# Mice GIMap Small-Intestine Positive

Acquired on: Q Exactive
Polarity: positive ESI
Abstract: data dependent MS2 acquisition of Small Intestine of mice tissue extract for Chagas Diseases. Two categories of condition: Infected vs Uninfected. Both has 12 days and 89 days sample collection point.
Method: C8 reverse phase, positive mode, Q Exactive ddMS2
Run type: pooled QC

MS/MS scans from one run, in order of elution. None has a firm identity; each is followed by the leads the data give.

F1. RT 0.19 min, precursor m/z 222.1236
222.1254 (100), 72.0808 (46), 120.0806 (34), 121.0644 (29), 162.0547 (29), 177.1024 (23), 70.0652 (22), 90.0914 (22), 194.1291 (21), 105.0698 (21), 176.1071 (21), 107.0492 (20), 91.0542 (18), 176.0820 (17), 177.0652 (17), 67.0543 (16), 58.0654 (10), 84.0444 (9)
Losses from the precursor: CO to 194.1291, CH3NO to 177.1024, C2H7N to 177.0652, C2H6O to 176.0820. Tentative formulas, best first: C11H16N3O2+ 0.74. Assuming C11H16N3O2+: peaks explained: 194.1291 C10H16N3O+, 177.1024 C10H13N2O+, 177.0652 C9H9N2O2+, 176.0820 C9H10N3O+, 162.0547 C9H8NO2+, 121.0644 C8H9O+, 120.0806 C8H10N+, 107.0492 C7H7O+, 105.0698 C8H9+, 91.0542 C7H7+, 90.0914 C4H12NO+, 84.0444 C4H6NO+, 72.0808 C4H10N+, 70.0652 C4H8N+, 67.0543 C5H7+, 58.0654 C3H8N+. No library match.

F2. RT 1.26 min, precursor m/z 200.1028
154.1590 (100), 86.0964 (87, C5H12N+), 155.0813 (75, C7H11N2O2+), 176.9817 (73), 84.0444 (66, C4H6NO+), 128.9509 (60), 183.0767 (57, C8H11N2O3+), 84.0808 (57, C5H10N+), 70.0652 (51, C4H8N+), 154.0862 (36), 55.9347 (34), 69.0701 (33, C5H9+), 154.1226 (29), 98.0601 (26, C5H8NO+), 98.0964 (25, C6H12N+), 135.9451 (24), 158.9596 (23), 72.0808 (23, C4H10N+)
Ion formula probably C8H14N3O3+. This spectrum alone may not be enough to confirm it. Confidence 0.83.
Chance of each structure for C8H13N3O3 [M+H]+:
- 3-[(2S,5S)-5-methyl-3,6-dioxopiperazin-2-yl]propanamide, CC1NC(=O)C(CCC(N)=O)NC1=O: 19%
- other: 81%

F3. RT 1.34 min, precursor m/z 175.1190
112.0757 (100), 70.0652 (81, C4H8N+), 84.0808 (55, C5H10N+), 72.0808 (44, C4H10N+), 175.1199 (40, C6H15N4O2+ precursor), 60.0559 (35), 116.0707 (30, C5H10NO2+), 91.0542 (22), 130.0864 (16), 133.9268 (14), 130.0977 (13, C5H12N3O+), 129.1022 (13), 92.9001 (12), 88.0215 (12), 130.0652 (10), 151.9377 (8), 158.0929 (8, C6H12N3O2+), 86.0964 (8, C5H12N+)
The ion is C6H15N4O2+. Likely class: Carboxylic acids and derivatives. May be an in-source fragment. Confidence 1.00.

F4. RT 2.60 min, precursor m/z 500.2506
126.0220 (100), 151.0754 (80, C9H11O2+), 464.2760 (75), 128.0178 (72), 482.2794 (45), 289.1798 (43, C18H25O3+), 81.0700 (24, C6H9+), 337.2524 (23), 159.1171 (23, C12H15+), 95.0855 (22, C7H11+), 105.0699 (21, C8H9+), 191.1068 (21, C12H15O2+), 107.0855 (19, C8H11+), 339.2630 (18), 93.0699 (18, C7H9+), 119.0856 (17, C9H11+), 133.1012 (17, C10H13+), 145.1012 (15, C11H13+)
C24H38NO10+; most likely C24H34O10 as [M+NH4]+. No structure assigned. A better scan would help confirm this. Confidence 0.86.

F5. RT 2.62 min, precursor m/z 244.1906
226.1802 (100, C13H24NO2+), 112.0506 (56), 92.0526 (25), 81.0699 (24, C6H9+), 93.0698 (20, C7H9+), 180.1748 (20, C12H22N+), 67.0544 (17, C5H7+), 55.0546 (17, C4H7+), 95.0855 (17, C7H11+), 121.1014 (16, C9H13+), 79.0543 (15, C6H7+), 83.0856 (15, C6H11+), 208.1695 (13, C13H22NO+), 107.0857 (11, C8H11+), 69.0700 (11, C5H9+), 163.1485 (11, C12H19+), 58.9952 (10), 86.0964 (10, C5H12N+)
C13H26NO3+; most likely C13H25NO3 as [M+H]+. No structure assigned. Confidence 0.78.

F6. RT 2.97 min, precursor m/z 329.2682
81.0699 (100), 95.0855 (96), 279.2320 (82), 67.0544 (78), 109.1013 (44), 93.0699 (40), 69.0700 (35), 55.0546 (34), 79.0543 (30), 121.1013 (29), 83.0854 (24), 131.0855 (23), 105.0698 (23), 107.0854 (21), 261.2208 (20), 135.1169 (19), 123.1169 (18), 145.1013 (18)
Low-mass fragments fit 123.1169 C9H15+, 121.1013 C9H13+, 109.1013 C8H13+, 107.0854 C8H11+, 105.0698 C8H9+, 95.0855 C7H11+, 93.0699 C7H9+, 83.0854 C6H11+, 81.0699 C6H9+, 79.0543 C6H7+, 69.0700 C5H9+, 67.0544 C5H7+, 55.0546 C4H7+. Formula: undetermined. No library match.

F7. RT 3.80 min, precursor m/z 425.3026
98.9842 (100, H4O4P+), 75.0441 (70, C3H7O2+), 57.0702 (66, C4H9+), 71.0856 (48, C5H11+), 57.0338 (42, C3H5O+), 85.1012 (23, C6H13+), 69.0700 (14, C5H9+), 112.9998 (11, CH6O4P+), 109.1012 (11, C8H13+), 97.1012 (9, C7H13+), 59.0494 (8, C3H7O+), 169.0251 (8, C4H10O5P+), 81.0698 (8, C6H9+), 258.1815 (5)
A weak lead: LPA O-18:0, C21H45O6P, [M+H]+. Confidence 0.52.

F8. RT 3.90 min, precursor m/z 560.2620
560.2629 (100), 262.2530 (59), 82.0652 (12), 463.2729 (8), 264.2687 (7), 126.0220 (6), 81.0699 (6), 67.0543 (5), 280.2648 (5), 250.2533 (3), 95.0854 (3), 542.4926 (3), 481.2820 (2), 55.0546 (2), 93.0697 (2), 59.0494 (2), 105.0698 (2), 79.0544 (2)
Low-mass fragments fit 82.0652 C5H8N+, 81.0699 C6H9+, 67.0543 C5H7+. Tentative formulas, best first: C31H39NNaO7+ 0.18. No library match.

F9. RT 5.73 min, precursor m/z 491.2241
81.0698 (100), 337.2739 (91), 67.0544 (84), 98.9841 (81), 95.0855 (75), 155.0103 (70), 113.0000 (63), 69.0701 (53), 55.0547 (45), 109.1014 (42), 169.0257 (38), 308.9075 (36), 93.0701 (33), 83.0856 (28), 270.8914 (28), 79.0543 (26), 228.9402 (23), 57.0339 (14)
Low-mass fragments fit 109.1014 C8H13+, 95.0855 C7H11+, 93.0701 C7H9+, 83.0856 C6H11+, 81.0698 C6H9+, 79.0543 C6H7+, 69.0701 C5H9+, 67.0544 C5H7+, 57.0339 C3H5O+, 55.0547 C4H7+. Formula: undetermined. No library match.

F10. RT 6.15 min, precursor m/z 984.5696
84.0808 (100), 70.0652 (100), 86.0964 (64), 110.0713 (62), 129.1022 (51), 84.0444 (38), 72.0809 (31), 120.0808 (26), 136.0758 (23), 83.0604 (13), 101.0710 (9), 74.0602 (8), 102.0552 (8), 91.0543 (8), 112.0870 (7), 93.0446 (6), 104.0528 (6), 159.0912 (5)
Low-mass fragments fit 159.0912 C10H11N2+, 136.0758 C8H10NO+, 129.1022 C6H13N2O+, 120.0808 C8H10N+, 112.0870 C5H10N3+, 110.0713 C5H8N3+, 102.0552 C4H8NO2+, 101.0710 C4H9N2O+, 93.0446 C5H5N2+, 91.0543 C7H7+, 86.0964 C5H12N+, 84.0808 C5H10N+, 84.0444 C4H6NO+, 83.0604 C4H7N2+, 74.0602 C3H8NO+, 72.0809 C4H10N+, 70.0652 C4H8N+. Possible markers: 136.0758 (tyrosine immonium), 120.0808 (phenylalanine immonium), 110.0713 (histidine immonium). Formula: undetermined. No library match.

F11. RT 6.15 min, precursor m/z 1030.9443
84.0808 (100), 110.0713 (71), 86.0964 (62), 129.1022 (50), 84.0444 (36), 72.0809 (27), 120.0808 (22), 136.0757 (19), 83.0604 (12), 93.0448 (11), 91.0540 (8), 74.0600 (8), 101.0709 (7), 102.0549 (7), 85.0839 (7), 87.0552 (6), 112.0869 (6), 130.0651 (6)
Low-mass fragments fit 136.0757 C8H10NO+, 130.0651 C9H8N+, 129.1022 C6H13N2O+, 120.0808 C8H10N+, 112.0869 C5H10N3+, 110.0713 C5H8N3+, 102.0549 C4H8NO2+, 101.0709 C4H9N2O+, 93.0448 C5H5N2+, 91.0540 C7H7+, 87.0552 C3H7N2O+, 86.0964 C5H12N+, 84.0808 C5H10N+, 84.0444 C4H6NO+, 83.0604 C4H7N2+, 74.0600 C3H8NO+, 72.0809 C4H10N+. Possible markers: 136.0757 (tyrosine immonium), 120.0808 (phenylalanine immonium), 110.0713 (histidine immonium). Formula: undetermined. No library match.

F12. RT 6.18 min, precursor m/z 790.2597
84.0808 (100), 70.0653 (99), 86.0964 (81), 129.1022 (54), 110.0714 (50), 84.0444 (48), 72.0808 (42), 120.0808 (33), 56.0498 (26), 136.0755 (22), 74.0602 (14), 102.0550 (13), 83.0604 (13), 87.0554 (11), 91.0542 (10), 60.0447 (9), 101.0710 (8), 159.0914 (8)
Low-mass fragments fit 159.0914 C10H11N2+, 136.0755 C8H10NO+, 129.1022 C6H13N2O+, 120.0808 C8H10N+, 110.0714 C5H8N3+, 102.0550 C4H8NO2+, 101.0710 C4H9N2O+, 91.0542 C7H7+, 87.0554 C3H7N2O+, 86.0964 C5H12N+, 84.0808 C5H10N+, 84.0444 C4H6NO+, 83.0604 C4H7N2+, 74.0602 C3H8NO+, 72.0808 C4H10N+, 70.0653 C4H8N+, 60.0447 C2H6NO+, 56.0498 C3H6N+. Possible markers: 136.0755 (tyrosine immonium), 120.0808 (phenylalanine immonium), 110.0714 (histidine immonium). Formula: undetermined. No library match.

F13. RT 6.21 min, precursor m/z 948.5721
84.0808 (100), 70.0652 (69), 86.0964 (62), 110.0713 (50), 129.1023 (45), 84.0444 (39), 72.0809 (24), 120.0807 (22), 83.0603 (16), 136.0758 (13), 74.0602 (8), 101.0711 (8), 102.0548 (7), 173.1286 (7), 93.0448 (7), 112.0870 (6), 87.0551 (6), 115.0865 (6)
Low-mass fragments fit 173.1286 C8H17N2O2+, 136.0758 C8H10NO+, 129.1023 C6H13N2O+, 120.0807 C8H10N+, 115.0865 C5H11N2O+, 112.0870 C5H10N3+, 110.0713 C5H8N3+, 102.0548 C4H8NO2+, 101.0711 C4H9N2O+, 93.0448 C5H5N2+, 87.0551 C3H7N2O+, 86.0964 C5H12N+, 84.0808 C5H10N+, 84.0444 C4H6NO+, 83.0603 C4H7N2+, 74.0602 C3H8NO+, 72.0809 C4H10N+, 70.0652 C4H8N+. Possible markers: 120.0807 (phenylalanine immonium), 110.0713 (histidine immonium), 86.0964 (leucine or isoleucine immonium). Formula: undetermined. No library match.

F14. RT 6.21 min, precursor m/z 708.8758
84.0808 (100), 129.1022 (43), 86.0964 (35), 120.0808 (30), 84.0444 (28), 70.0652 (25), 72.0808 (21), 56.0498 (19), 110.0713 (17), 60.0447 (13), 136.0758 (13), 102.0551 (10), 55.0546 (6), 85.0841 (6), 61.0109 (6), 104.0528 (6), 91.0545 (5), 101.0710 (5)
Low-mass fragments fit 136.0758 C8H10NO+, 129.1022 C6H13N2O+, 120.0808 C8H10N+, 110.0713 C5H8N3+, 102.0551 C4H8NO2+, 91.0545 C7H7+, 86.0964 C5H12N+, 84.0808 C5H10N+, 84.0444 C4H6NO+, 72.0808 C4H10N+, 70.0652 C4H8N+, 60.0447 C2H6NO+, 56.0498 C3H6N+, 55.0546 C4H7+. Possible markers: 120.0808 (phenylalanine immonium), 110.0713 (histidine immonium), 86.0964 (leucine or isoleucine immonium). Formula: undetermined. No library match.

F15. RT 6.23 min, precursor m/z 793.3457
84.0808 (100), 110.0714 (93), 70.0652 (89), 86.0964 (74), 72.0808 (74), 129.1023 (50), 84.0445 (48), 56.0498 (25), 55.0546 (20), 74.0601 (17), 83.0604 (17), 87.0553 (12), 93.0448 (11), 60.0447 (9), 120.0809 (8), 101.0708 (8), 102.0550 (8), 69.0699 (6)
Low-mass fragments fit 129.1023 C6H13N2O+, 120.0809 C8H10N+, 110.0714 C5H8N3+, 102.0550 C4H8NO2+, 101.0708 C4H9N2O+, 93.0448 C5H5N2+, 87.0553 C3H7N2O+, 86.0964 C5H12N+, 84.0808 C5H10N+, 84.0445 C4H6NO+, 83.0604 C4H7N2+, 74.0601 C3H8NO+, 72.0808 C4H10N+, 70.0652 C4H8N+, 69.0699 C5H9+, 60.0447 C2H6NO+, 56.0498 C3H6N+, 55.0546 C4H7+. Possible markers: 110.0714 (histidine immonium), 86.0964 (leucine or isoleucine immonium), 84.0808 (lysine or pipecolate immonium). Formula: undetermined. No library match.

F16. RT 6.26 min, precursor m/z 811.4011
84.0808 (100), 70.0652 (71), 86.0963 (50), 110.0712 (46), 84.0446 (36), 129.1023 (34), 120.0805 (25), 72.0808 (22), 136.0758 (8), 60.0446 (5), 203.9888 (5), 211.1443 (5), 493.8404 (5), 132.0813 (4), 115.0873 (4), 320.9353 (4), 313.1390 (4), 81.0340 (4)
Low-mass fragments fit 136.0758 C8H10NO+, 129.1023 C6H13N2O+, 120.0805 C8H10N+, 110.0712 C5H8N3+, 86.0963 C5H12N+, 84.0808 C5H10N+, 84.0446 C4H6NO+, 72.0808 C4H10N+, 70.0652 C4H8N+. Possible markers: 120.0805 (phenylalanine immonium), 110.0712 (histidine immonium), 86.0963 (leucine or isoleucine immonium). Formula: undetermined. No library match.

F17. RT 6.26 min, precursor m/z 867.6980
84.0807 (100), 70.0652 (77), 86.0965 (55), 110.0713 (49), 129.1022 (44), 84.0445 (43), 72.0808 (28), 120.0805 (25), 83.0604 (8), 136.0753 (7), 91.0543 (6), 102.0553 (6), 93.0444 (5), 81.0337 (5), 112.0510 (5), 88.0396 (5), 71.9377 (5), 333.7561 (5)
Low-mass fragments fit 136.0753 C8H10NO+, 129.1022 C6H13N2O+, 120.0805 C8H10N+, 110.0713 C5H8N3+, 102.0553 C4H8NO2+, 93.0444 C5H5N2+, 91.0543 C7H7+, 88.0396 C3H6NO2+, 86.0965 C5H12N+, 84.0807 C5H10N+, 84.0445 C4H6NO+, 83.0604 C4H7N2+, 81.0337 C5H5O+, 72.0808 C4H10N+, 70.0652 C4H8N+. Possible markers: 120.0805 (phenylalanine immonium), 110.0713 (histidine immonium), 86.0965 (leucine or isoleucine immonium). Formula: undetermined. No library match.

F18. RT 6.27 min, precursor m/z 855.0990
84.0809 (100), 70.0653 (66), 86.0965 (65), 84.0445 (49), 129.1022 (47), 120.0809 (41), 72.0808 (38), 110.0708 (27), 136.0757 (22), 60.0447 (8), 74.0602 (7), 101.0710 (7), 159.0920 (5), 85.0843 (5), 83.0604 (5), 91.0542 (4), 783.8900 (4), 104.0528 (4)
Low-mass fragments fit 159.0920 C10H11N2+, 136.0757 C8H10NO+, 129.1022 C6H13N2O+, 120.0809 C8H10N+, 110.0708 C5H8N3+, 101.0710 C4H9N2O+, 86.0965 C5H12N+, 84.0809 C5H10N+, 84.0445 C4H6NO+, 74.0602 C3H8NO+, 72.0808 C4H10N+, 70.0653 C4H8N+, 60.0447 C2H6NO+. Possible markers: 136.0757 (tyrosine immonium), 120.0809 (phenylalanine immonium), 110.0708 (histidine immonium). Formula: undetermined. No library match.

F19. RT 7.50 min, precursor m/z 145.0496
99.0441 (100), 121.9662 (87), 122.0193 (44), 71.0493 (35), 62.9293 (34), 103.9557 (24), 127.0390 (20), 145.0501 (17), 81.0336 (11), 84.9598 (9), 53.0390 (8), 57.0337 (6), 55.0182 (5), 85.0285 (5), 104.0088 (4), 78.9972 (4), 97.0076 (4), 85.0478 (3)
The ion is C6H9O4+. Some main peaks are unassigned, so the spectrum may be mixed.
